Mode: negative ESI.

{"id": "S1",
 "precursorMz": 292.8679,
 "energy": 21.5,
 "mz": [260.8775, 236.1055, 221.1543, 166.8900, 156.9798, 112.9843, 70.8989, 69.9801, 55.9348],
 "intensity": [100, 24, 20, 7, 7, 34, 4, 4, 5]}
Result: Reads as inorganic or metal-containing ion. Confidence 0.80. The spectrum may be mixed. RT 1652 s.

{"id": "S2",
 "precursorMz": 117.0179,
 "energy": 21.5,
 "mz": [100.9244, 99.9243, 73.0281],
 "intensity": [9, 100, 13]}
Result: Reads as inorganic or metal-containing ion. Confidence 0.80. The spectrum may be mixed. RT 1652 s.

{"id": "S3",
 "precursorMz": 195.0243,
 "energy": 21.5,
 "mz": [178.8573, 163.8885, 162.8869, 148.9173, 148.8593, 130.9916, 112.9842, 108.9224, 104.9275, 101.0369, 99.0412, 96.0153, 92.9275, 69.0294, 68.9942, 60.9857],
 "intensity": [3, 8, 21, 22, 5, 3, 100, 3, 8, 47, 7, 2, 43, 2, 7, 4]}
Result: Reads as inorganic or metal-containing ion. Confidence 0.80. The spectrum may be mixed. RT 1652 s.

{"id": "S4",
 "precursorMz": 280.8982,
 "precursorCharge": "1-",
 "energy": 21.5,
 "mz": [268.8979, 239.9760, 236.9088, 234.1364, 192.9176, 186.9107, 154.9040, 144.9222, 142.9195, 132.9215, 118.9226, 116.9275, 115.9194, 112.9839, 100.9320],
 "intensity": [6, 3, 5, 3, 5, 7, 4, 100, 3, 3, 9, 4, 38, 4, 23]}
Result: Reads as inorganic or metal-containing ion. Confidence 0.80. RT 1653 s.

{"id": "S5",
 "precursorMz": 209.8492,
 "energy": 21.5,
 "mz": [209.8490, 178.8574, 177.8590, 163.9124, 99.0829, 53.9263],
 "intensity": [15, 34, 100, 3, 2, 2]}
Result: Reads as inorganic or metal-containing ion. A better scan would help confirm this. Confidence 0.78. RT 1653 s.

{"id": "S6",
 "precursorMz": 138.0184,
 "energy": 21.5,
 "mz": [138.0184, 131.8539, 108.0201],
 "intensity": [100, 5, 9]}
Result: Reads as inorganic or metal-containing ion. A better scan would help confirm this. Confidence 0.78. RT 1653 s.

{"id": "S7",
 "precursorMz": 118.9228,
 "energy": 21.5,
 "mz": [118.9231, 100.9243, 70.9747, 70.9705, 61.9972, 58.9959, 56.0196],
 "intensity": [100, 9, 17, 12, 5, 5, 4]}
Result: Reads as inorganic or metal-containing ion. Confidence 0.65. The spectrum may be mixed. RT 1653 s.

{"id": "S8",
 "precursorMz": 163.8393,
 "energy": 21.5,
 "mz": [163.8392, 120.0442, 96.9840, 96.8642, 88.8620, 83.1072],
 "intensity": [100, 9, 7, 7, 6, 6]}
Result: Reads as inorganic or metal-containing ion. A better scan would help confirm this. Confidence 0.78. RT 1653 s.

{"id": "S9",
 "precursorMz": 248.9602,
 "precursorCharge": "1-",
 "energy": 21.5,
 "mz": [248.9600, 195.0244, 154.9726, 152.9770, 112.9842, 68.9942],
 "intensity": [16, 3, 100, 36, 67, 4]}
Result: Reads as inorganic or metal-containing ion. Confidence 0.80. RT 1654 s.

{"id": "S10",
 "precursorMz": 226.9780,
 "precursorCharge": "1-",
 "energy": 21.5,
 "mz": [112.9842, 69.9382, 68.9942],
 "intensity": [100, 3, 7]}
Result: Reads as inorganic or metal-containing ion. A better scan would help confirm this. Confidence 0.78. RT 1654 s.

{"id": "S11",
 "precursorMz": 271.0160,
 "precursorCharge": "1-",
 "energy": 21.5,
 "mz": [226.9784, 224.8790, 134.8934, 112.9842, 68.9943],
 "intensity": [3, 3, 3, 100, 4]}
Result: Reads as inorganic or metal-containing ion. Confidence 0.80. RT 1654 s.

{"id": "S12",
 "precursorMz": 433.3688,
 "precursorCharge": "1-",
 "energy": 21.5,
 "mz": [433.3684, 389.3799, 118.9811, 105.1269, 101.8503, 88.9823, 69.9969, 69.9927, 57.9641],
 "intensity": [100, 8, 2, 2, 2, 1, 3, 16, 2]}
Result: The ion is C28H49O3-. A better scan would help confirm this. RT 1654 s.

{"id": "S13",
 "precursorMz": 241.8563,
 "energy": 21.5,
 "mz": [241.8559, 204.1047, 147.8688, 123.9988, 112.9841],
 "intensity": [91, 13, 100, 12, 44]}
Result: Reads as inorganic or metal-containing ion. A better scan would help confirm this. Confidence 0.78. RT 1654 s.

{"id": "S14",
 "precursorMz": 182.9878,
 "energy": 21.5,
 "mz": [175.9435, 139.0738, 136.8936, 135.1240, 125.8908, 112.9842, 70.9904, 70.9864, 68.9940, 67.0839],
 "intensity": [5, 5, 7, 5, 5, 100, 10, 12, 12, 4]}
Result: Reads as inorganic or metal-containing ion. A better scan would help confirm this. Confidence 0.78. RT 1654 s.

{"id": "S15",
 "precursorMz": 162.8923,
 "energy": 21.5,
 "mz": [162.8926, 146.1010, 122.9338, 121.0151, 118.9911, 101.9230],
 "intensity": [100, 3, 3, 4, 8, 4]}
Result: Reads as inorganic or metal-containing ion. A better scan would help confirm this. Confidence 0.78. RT 1654 s.

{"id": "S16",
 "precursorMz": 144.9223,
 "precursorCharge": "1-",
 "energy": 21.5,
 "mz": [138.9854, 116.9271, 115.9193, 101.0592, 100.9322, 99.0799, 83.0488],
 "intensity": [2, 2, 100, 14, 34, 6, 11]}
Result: Reads as inorganic or metal-containing ion. Confidence 0.80. RT 1655 s.

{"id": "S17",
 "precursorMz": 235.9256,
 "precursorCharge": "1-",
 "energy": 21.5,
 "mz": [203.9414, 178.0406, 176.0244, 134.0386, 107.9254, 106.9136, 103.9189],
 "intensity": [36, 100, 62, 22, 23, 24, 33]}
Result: Reads as inorganic or metal-containing ion. A better scan would help confirm this. Confidence 0.78. RT 1656 s.

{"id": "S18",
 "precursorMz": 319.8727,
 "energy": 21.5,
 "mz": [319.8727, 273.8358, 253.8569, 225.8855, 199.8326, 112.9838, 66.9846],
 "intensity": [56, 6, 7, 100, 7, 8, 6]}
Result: Reads as inorganic or metal-containing ion. Confidence 0.65. RT 1658 s.

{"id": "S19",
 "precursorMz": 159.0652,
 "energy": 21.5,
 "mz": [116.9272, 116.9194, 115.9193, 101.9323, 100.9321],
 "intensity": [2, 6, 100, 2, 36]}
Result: Reads as inorganic or metal-containing ion. Confidence 0.80. The spectrum may be mixed. RT 1658 s.

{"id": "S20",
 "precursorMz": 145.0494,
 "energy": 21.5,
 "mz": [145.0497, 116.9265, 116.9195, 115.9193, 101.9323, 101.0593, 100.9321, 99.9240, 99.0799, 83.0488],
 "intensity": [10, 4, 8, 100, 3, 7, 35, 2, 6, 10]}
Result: Reads as inorganic or metal-containing ion. Confidence 0.80. The spectrum may be mixed. RT 1658 s.

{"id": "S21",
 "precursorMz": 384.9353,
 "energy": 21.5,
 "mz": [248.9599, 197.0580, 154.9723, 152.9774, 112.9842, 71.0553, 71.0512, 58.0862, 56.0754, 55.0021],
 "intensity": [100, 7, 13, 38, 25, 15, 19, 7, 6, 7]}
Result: Reads as inorganic or metal-containing ion. Confidence 0.80. RT 1659 s.

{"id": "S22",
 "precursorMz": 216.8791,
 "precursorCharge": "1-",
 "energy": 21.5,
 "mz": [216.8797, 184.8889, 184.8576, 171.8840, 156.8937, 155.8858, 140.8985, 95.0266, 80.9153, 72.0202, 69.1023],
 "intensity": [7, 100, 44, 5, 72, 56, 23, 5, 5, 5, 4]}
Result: Reads as inorganic or metal-containing ion. Confidence 0.80. RT 1660 s.

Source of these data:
Organism or sample type: Solanum lycopersicum
Acquired on: Thermo Q Exactive Plus Orbitrap
Extract: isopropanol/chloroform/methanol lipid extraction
Strain: Moneymaker
Method: C30 reversed phase, negative mode
Material: roots
Treatment: hypoxia (48 h waterlogging)
Dataset: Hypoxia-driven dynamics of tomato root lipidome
